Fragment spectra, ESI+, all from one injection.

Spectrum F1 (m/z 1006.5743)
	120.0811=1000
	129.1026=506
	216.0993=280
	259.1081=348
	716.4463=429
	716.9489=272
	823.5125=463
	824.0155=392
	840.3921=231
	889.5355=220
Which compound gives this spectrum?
No annotation. Observed at 6.6 min.

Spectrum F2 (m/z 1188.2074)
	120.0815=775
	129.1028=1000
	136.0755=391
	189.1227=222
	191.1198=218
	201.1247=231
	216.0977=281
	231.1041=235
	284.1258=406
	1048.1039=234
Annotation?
No confident match or formula. Observed at 6.6 min.

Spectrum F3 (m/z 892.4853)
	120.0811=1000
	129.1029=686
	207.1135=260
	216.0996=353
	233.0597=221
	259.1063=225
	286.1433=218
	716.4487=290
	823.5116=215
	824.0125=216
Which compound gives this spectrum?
Precursor loses C6H8O6 to 716.4487. Observed at 6.6 min.

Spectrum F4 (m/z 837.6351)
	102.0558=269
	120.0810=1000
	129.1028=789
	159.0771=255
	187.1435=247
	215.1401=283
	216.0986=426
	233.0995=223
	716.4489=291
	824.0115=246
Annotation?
Fragments with one fitting formula: 102.0558 C4H8NO2+. Observed at 6.6 min.

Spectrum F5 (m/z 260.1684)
	97.1037=179
	104.9993=135 C3H5O2S+ (loss of C10H21N)
	116.0512=151 C5H10NS+ (loss of C8H16O2)
	156.1746=1000 C10H22N+ (loss of C3H4O2S)
	180.1773=161
	214.1629=867 C12H24NS+ (loss of CH2O2)
	243.1436=148
	244.1441=120
	245.1374=138
	260.1705=156
Identity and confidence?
Tentative composition C13H26NO2S+. A better scan would help confirm this. Estimated probability 0.78. Observed at 6.6 min.
Possible structures for C13H25NO2S [M+H]+ (probability): 2-nonyl-1,3-thiazolidine-4-carboxylic acid, CCCCCCCCCC1NC(C(=O)O)CS1, p=10%; something else, p=90%

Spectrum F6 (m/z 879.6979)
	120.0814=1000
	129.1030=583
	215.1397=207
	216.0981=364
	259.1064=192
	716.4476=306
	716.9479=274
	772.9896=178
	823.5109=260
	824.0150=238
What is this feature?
Unassigned. Observed at 6.6 min.

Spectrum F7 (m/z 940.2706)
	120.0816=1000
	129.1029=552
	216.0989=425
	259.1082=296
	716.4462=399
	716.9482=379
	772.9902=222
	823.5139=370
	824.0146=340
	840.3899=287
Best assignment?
Unassigned. Observed at 6.6 min.

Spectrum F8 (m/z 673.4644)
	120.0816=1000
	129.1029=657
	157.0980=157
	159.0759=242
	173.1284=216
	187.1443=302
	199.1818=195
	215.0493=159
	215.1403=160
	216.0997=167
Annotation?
Unassigned. Observed at 6.6 min.

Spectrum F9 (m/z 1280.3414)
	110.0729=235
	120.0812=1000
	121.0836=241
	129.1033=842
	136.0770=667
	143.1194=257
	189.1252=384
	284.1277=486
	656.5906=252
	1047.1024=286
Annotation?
Not annotated. Observed at 6.6 min.

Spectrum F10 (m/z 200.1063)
	106.0640=121 C7H8N+ (loss of C6H6O)
	107.0736=185
	108.0441=129 C6H6NO+ (loss of C7H8)
	109.0523=1000
	110.0555=95
	165.0696=66 C13H9+ (loss of H2O + NH3)
	167.0738=74
	185.0819=120
	198.0891=58
	200.1071=488 C13H14NO+ precursor
Which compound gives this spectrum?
Tentatively 3-(4-methylanilino)phenol, Cc1ccc(Nc2cccc(O)c2)cc1 or a related isomer (C13H13NO, [M+H]+). Class: Benzene and substituted derivatives. Estimated probability 0.50. Observed at 6.7 min.

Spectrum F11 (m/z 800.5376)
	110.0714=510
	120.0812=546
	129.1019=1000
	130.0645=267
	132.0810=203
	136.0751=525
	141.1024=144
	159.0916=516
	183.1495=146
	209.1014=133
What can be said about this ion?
Fragments with one fitting formula: 132.0810 C9H10N+, 130.0645 C9H8N+. Observed at 6.7 min.

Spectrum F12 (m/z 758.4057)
	110.0713=616
	120.0804=571
	129.1015=1000
	130.0648=193 C9H8N+
	136.0760=382 C8H10NO+
	141.1025=162
	159.0914=396
	169.0956=219
	185.1642=239
	209.1027=156 C8H17O6+
What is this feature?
Tentative composition C38H66NO10P2+. Another ion of the same compound would help confirm this. Estimated probability 0.61. Observed at 6.7 min.

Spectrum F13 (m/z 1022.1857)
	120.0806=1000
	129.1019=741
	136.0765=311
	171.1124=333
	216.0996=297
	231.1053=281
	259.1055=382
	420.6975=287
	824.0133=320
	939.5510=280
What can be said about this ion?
Not annotated. Observed at 6.7 min.

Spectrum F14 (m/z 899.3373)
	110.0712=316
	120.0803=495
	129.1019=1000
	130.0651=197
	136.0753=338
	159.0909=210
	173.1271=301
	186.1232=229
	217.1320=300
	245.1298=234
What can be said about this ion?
Fragments with one fitting formula: 130.0651 C9H8N+. Observed at 6.8 min.

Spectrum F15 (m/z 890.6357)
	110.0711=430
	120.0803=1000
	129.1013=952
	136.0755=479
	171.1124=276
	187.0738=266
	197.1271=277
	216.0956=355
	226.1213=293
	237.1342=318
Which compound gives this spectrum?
Unassigned. Observed at 6.8 min.

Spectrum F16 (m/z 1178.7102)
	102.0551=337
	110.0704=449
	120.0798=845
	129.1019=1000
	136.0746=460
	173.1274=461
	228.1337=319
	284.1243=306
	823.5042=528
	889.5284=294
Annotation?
Fragments with one fitting formula: 102.0551 C4H8NO2+. Observed at 6.9 min.

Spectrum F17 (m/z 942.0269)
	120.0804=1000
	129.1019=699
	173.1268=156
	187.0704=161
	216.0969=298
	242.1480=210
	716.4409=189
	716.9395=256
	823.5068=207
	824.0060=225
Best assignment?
Unassigned. Observed at 6.9 min.

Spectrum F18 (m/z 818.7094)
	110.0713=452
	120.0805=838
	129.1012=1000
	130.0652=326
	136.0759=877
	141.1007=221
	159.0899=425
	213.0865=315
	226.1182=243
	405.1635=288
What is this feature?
Fragments with one fitting formula: 130.0652 C9H8N+. Observed at 6.9 min.

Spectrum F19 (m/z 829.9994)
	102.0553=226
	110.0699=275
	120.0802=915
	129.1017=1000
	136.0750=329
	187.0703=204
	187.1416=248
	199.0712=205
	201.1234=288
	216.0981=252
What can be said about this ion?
Fragments with one fitting formula: 102.0553 C4H8NO2+. Observed at 6.9 min.

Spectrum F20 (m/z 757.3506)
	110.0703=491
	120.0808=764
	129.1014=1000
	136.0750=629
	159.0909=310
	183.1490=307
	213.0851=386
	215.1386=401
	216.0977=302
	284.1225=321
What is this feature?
No annotation. Observed at 6.9 min.

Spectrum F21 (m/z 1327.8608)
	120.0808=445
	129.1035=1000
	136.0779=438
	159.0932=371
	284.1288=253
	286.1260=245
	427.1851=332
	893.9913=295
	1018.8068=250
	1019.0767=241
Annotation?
No confident match or formula. Observed at 7.0 min.

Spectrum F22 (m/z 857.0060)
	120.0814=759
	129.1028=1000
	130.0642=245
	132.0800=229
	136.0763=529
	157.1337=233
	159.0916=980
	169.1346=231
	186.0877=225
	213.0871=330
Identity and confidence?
Unknown. Observed at 7.0 min.

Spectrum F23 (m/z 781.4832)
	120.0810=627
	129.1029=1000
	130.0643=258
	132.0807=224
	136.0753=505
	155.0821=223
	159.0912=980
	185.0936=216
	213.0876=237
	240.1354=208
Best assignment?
Fragments with one fitting formula: 132.0807 C9H10N+. Observed at 7.0 min.

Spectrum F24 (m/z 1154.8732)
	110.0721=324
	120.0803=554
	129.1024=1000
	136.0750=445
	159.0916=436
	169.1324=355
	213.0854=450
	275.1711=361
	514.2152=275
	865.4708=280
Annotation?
No annotation. Observed at 7.0 min.

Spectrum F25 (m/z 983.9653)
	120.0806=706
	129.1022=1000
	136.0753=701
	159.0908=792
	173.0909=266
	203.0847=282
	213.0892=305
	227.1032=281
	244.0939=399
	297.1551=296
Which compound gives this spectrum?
No annotation. Observed at 7.1 min.

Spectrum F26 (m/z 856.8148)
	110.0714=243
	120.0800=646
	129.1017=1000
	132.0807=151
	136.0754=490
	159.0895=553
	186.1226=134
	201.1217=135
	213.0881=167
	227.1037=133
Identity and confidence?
Fragments with one fitting formula: 132.0807 C9H10N+. Observed at 7.1 min.

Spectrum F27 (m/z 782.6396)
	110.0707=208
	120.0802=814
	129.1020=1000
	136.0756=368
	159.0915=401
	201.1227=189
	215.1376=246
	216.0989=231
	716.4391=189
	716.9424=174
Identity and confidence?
Unassigned. Observed at 7.2 min.

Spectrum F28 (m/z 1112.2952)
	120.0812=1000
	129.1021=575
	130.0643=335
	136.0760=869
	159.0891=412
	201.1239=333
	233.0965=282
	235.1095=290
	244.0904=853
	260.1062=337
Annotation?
Not annotated. Observed at 7.2 min.

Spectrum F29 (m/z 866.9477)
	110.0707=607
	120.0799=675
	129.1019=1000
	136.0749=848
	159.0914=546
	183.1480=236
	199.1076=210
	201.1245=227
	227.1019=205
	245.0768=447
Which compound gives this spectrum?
Not annotated. Observed at 7.2 min.

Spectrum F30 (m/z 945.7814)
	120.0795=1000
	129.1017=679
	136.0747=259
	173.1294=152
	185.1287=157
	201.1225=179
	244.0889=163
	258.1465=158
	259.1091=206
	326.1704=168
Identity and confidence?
Unknown. Observed at 7.3 min.

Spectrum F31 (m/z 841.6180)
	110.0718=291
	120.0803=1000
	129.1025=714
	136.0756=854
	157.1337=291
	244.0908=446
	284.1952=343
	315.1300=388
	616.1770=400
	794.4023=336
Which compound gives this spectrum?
Unassigned. Observed at 7.4 min.

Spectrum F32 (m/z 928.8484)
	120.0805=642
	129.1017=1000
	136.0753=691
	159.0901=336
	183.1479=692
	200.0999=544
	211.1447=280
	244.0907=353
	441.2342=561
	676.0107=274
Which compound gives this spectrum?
Not annotated. Observed at 7.4 min.

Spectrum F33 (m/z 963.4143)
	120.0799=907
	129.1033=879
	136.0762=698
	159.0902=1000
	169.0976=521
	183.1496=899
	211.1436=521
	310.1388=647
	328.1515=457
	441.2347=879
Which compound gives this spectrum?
No confident match or formula. Observed at 7.4 min.

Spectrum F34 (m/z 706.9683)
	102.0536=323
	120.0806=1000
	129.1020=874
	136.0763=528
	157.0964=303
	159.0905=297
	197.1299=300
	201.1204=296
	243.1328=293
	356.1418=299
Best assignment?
Fragments with one fitting formula: 102.0536 C4H8NO2+. Observed at 7.4 min.

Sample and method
Source: Homo sapiens
Mass spectrometer: maXis
Method: aqueous extract, maXis
Material: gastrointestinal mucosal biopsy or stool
Data set: Human dataset
Accession: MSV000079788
